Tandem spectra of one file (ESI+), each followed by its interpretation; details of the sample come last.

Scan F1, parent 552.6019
strong (>30%): 550.5958 494.5653 [C34H72N+ (C3H6O lost)] 493.5556 492.5467 [C34H70N+ (C3H8O lost)] 282.3134 [C19H40N+] 254.2824 [C17H36N+]
medium (5-30%): 535.5821 [C37H75O+ (NH3 lost)] 534.5539 532.5430 520.5866 511.5675 510.5560 [C34H72NO+ (C3H6 lost)] 507.5587 506.5651 [C35H72N+ (C2H6O lost)] 495.5703 493.2416 464.5215 418.3435 355.0839 353.2507 297.3409 291.1129 284.3150 283.3094 270.3138 [C18H40N+] 270.2798 [C17H36NO+] 268.2971 [C18H38N+] 267.2834 266.2787 256.2634 [C16H34NO+] 241.2703 228.2665 [C15H34N+] 179.1120 158.9634 151.1466 [C11H19+] 121.0989
Assignment: Ion formula probably C37H78NO+. A better scan would help confirm this. Estimated probability 0.72. Observed at 765 s.

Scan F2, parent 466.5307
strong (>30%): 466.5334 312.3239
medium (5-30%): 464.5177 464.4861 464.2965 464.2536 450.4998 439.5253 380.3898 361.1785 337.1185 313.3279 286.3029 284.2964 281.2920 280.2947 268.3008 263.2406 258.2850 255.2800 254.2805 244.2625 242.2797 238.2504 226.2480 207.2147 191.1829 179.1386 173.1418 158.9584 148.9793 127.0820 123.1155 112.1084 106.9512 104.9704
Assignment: Ion formula probably C32H68N+. A better scan would help confirm this. Observed at 758 s.

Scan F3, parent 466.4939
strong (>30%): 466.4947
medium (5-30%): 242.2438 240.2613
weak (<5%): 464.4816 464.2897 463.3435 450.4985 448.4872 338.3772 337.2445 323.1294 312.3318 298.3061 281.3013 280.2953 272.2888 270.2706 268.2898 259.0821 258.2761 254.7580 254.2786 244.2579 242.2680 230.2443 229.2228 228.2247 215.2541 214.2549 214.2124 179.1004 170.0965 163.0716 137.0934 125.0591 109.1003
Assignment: Ion formula probably C31H64NO+. A better scan would help confirm this. Observed at 774 s.

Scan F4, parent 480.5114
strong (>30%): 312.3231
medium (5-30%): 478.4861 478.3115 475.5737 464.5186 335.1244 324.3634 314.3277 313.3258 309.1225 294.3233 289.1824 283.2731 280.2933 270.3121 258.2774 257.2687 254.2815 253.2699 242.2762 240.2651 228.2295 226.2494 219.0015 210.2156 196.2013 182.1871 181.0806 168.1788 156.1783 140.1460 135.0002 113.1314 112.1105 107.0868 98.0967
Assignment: Ion formula probably C32H66NO+. Observed at 779 s.

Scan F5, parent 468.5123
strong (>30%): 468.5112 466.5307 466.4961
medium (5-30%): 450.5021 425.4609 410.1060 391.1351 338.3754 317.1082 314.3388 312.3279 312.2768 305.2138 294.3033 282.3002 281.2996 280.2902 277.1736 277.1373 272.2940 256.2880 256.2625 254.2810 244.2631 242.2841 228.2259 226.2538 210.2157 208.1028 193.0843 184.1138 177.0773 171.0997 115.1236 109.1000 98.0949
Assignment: Ion formula probably C31H66NO+. A better scan would help confirm this. Observed at 760 s.

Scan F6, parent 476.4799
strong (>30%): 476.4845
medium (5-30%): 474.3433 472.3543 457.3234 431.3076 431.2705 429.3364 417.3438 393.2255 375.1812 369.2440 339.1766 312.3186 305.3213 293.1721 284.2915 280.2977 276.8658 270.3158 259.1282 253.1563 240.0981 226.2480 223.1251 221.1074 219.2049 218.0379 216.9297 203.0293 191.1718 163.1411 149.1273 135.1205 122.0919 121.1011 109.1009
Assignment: Ion formula probably C32H62NO+. Some main peaks are unassigned, so the spectrum may be mixed. Observed at 777 s.

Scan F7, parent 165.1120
strong (>30%): 124.0856 [C6H10N3+ (C2H3N lost)] 107.0601 [C6H7N2+ (C2H6N2 lost)]
medium (5-30%): 163.0955 148.0847 147.0571 136.0886 132.0811 129.0419 125.0858 122.0748 120.0755 117.0452 110.0701 [C5H8N3+ (C3H5N lost)] 109.0752 [C6H9N2+ (C2H4N2 lost)] 108.0820 108.0541 [C5H6N3+ (C3H7N lost)] 96.0680 94.0620 93.0449 [C5H5N2+ (C3H8N2 lost)] 92.0485 [C6H6N+ (C2H7N3 lost)]
weak (<5%): 163.1138 125.0335 123.9644 121.0359 107.1388 95.0691
Assignment: The ion is C8H13N4+. A better scan would help confirm this. Estimated probability 0.91. Observed at 792 s.

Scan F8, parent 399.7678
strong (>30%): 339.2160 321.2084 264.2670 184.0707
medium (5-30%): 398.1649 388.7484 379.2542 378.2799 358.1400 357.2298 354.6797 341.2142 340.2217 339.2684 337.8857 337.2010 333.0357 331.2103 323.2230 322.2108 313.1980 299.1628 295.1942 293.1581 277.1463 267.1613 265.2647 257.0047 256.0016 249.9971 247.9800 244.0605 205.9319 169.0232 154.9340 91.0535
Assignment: Low-mass fragments fit 169.0232 C6H5N2O4+, 91.0535 C7H7+. Observed at 800 s.

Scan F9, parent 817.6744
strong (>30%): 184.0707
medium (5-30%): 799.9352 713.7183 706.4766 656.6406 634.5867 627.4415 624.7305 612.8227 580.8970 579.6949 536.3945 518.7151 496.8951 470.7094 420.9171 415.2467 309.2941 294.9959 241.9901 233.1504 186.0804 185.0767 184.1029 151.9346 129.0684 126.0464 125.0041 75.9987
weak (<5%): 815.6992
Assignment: Ion formula probably C46H94N2O7P+. Observed at 809 s.

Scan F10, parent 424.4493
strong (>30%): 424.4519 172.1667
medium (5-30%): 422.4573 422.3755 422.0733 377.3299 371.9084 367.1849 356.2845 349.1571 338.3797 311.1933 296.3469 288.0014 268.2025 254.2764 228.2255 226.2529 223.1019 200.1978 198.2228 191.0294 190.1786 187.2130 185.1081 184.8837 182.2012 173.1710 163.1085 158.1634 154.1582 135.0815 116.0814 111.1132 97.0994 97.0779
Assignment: Ion formula probably C28H58NO+. A better scan would help confirm this. Some main peaks are unassigned, so the spectrum may be mixed. Observed at 762 s.

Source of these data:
Source: Homo sapiens
Mass spectrometer: maXis
Run details: material: cystic fibrosis sputum; treatment: culture in medium at set pH; dose: pH 5.5; clinical group: cystic fibrosis
Title: WinCF pH Experiment Dec 2015
MassIVE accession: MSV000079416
